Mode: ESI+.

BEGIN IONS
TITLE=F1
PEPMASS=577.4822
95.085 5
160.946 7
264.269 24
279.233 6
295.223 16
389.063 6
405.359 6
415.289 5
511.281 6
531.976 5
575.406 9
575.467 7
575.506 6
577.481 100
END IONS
Ion formula probably C34H66NaO5+. This scan alone may not settle the call. It comes off at 535 s.

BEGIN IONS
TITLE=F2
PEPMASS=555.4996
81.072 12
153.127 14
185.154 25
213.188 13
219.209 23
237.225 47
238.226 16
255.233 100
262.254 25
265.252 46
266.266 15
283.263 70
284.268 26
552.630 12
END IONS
Ion formula probably C34H67O5+. This scan alone may not settle the call. It comes off at 536 s.

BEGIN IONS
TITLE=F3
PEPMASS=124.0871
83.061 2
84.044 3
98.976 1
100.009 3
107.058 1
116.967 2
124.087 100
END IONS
The ion is C6H10N3+. This scan alone may not settle the call. It comes off at 537 s.

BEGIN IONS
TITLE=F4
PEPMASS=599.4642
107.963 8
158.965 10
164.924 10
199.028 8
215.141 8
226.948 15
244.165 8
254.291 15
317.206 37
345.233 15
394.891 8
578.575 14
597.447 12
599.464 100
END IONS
Ion formula probably C38H63O5+. This scan alone may not settle the call. It comes off at 537 s.

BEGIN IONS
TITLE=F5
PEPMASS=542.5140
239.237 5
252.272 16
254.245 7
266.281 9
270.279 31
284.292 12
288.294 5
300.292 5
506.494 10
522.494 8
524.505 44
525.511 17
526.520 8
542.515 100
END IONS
Likely the lipid Cer 33:0;O3 (C33H67NO4, [M+H]+). It comes off at 537 s.
Annotated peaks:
239.237 C16H31O+
270.279 C17H36NO+
506.494 C33H64NO2+ loss of 2 H2O
524.505 C33H66NO3+ loss of H2O
542.515 C33H68NO4+ precursor

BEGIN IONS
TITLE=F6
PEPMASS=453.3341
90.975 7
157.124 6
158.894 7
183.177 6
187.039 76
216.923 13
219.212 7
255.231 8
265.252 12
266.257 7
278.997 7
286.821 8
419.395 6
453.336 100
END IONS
Unknown. It comes off at 541 s.

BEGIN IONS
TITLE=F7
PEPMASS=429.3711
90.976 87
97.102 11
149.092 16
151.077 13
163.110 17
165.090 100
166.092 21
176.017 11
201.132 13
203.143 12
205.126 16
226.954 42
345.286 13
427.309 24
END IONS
The ion is C29H49O2+. This scan alone may not settle the call. Some main peaks are unassigned, so the spectrum may be mixed. It comes off at 542 s.

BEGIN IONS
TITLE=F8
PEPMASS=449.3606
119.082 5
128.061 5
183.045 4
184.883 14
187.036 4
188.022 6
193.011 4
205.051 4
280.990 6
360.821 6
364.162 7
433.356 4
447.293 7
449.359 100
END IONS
Ion formula probably C26H50NaO4+. This ion alone may not settle the call. It comes off at 543 s.

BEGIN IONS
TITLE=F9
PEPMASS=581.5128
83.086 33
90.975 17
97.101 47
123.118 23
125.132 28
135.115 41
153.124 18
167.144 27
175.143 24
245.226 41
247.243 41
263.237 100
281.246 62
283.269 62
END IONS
The ion is C36H69O5+. This scan alone may not settle the call. It comes off at 544 s.

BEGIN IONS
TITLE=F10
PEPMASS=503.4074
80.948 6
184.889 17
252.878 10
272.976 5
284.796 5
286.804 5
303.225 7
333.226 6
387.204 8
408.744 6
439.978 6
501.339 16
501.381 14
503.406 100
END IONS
The ion is C30H56NaO4+. This ion alone may not settle the call. It comes off at 549 s.

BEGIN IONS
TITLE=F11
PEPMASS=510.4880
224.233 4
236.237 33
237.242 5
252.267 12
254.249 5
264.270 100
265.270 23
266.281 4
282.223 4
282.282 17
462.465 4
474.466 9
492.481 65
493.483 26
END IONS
The ion is C32H64NO3+. This scan alone may not settle the call. It comes off at 550 s.

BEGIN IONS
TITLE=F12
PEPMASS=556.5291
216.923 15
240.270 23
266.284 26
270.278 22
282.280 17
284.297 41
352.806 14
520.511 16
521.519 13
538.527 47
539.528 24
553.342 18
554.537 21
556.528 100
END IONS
The ion is C34H70NO4+. This scan alone may not settle the call. It comes off at 552 s.

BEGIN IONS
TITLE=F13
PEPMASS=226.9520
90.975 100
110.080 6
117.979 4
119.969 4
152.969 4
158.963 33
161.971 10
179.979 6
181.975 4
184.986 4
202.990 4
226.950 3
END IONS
Likely inorganic or metal-containing ion. It comes off at 553 s.

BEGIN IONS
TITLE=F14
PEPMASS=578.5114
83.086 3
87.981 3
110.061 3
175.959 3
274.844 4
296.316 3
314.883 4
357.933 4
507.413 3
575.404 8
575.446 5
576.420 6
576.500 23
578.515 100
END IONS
Small ions: 83.086 C6H11+. It comes off at 553 s.

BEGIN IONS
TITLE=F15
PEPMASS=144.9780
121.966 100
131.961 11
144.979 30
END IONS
Likely inorganic or metal-containing ion. It comes off at 554 s.

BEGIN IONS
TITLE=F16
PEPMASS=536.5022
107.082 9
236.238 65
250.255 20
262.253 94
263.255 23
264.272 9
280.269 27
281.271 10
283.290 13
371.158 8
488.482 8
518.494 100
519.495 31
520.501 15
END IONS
Likely formula C34H65NO3 ([M+H]+, ion C34H66NO3+). This scan alone may not settle the call. It comes off at 554 s.
Annotated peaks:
236.238 C16H30N+
262.253 C18H32N+
488.482 C33H62NO+ loss of CH4O2
518.494 C34H64NO2+ loss of H2O

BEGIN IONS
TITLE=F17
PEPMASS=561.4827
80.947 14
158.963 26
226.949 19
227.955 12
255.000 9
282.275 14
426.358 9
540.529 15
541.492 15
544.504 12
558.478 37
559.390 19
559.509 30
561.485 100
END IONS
Ion formula probably C34H66NaO4+. This ion alone may not settle the call. Some main peaks are unassigned, so the spectrum may be mixed. It comes off at 556 s.

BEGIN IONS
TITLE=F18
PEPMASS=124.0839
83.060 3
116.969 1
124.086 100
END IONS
Ion formula probably C4H11N3Na+. This scan alone may not settle the call. It comes off at 557 s.
Annotated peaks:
83.060 C4H7N2+ loss of H4NNa

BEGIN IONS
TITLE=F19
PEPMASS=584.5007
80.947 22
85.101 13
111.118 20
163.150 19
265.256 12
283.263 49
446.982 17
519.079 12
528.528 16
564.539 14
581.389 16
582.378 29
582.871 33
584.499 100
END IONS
The ion is C36H67NNaO3+. This ion alone may not settle the call. Some main peaks are unassigned, so the spectrum may be mixed. It comes off at 559 s.

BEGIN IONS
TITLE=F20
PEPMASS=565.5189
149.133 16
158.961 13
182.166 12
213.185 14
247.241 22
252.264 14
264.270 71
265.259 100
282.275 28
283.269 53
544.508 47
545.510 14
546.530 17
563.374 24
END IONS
Ion formula probably C36H69O4+. Some main peaks are unassigned, so the spectrum may be mixed. It comes off at 563 s.

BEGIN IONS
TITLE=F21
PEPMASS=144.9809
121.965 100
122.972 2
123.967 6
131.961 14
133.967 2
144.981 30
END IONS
Likely inorganic or metal-containing ion. It comes off at 565 s.

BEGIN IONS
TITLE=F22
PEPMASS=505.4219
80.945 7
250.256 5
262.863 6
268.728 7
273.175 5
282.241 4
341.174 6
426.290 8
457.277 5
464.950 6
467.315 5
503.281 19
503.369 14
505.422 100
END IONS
Ion formula probably C30H58NaO4+. This ion alone may not settle the call. It comes off at 566 s.

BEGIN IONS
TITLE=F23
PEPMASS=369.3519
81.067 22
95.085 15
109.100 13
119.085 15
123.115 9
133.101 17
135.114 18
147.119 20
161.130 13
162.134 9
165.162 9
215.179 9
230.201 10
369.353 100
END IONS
The ion is C27H45+. It comes off at 567 s.

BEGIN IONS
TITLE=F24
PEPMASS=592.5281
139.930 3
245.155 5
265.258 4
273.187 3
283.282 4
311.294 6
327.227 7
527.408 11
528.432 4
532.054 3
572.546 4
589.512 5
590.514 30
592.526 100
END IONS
Ion formula probably C37H70NO4+. This scan alone may not settle the call. It comes off at 567 s.

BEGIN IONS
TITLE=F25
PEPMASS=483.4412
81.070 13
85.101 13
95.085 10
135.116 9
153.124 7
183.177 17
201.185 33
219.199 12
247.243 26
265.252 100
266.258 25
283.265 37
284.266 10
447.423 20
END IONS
Tentatively 12-dodecanoyloxyoctadecanoic acid, CCCCCCCCCCCC(=O)OC(CCCCCC)CCCCCCCCCCC(=O)O or a related isomer (C30H58O4, [M+H]+). Class: Fatty Acyls. It comes off at 568 s.
Annotated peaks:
81.070 C6H9+
85.101 C6H13+
95.085 C7H11+
135.116 C10H15+
201.185 C12H25O2+
247.243 C18H31+
265.252 C18H33O+
Chance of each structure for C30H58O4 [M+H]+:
FAHFA 30:0, CCCCCCCCCCCC(=O)OC(CCCCCCCCC)CCCCCCCC(=O)O: 10%
12-dodecanoyloxyoctadecanoic acid, CCCCCCCCCCCC(=O)OC(CCCCCC)CCCCCCCCCCC(=O)O: 10%
10-dodecanoyloxyoctadecanoic acid, CCCCCCCCCCCC(=O)OC(CCCCCCCC)CCCCCCCCC(=O)O: 4%
not listed: 76%

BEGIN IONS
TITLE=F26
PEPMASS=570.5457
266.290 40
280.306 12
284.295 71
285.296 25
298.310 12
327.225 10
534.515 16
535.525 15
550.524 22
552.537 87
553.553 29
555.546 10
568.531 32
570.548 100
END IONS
Likely the lipid Cer 35:0;O3 (C35H71NO4, [M+H]+). It comes off at 568 s.

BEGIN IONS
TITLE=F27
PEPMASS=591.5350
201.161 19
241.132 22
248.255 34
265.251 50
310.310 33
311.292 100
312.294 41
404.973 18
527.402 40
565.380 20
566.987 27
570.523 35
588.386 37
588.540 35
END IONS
The ion is C38H71O4+. This scan alone may not settle the call. Some main peaks are unassigned, so the spectrum may be mixed. It comes off at 570 s.

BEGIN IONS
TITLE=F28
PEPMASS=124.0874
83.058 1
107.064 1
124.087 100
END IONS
The ion is C6H10N3+. This scan alone may not settle the call. It comes off at 573 s.

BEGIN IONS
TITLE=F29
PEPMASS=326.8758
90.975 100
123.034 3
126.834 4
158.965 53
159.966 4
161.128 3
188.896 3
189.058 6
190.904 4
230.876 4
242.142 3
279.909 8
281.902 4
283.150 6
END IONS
Likely salt cluster ion: C2H6O6Cl2Na4K+. It comes off at 574 s.

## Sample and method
Organism: Homo sapiens
Mass spectrometer: impact
Study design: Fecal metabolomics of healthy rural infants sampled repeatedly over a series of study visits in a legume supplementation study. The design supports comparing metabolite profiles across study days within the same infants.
Time: day 0
Extract: ethanol-water (9:1)
Method: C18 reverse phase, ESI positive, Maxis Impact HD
Clinical group: healthy
Material: feces
Title: Malawi Legume Study
Tags: Stool, metabolomics
MassIVE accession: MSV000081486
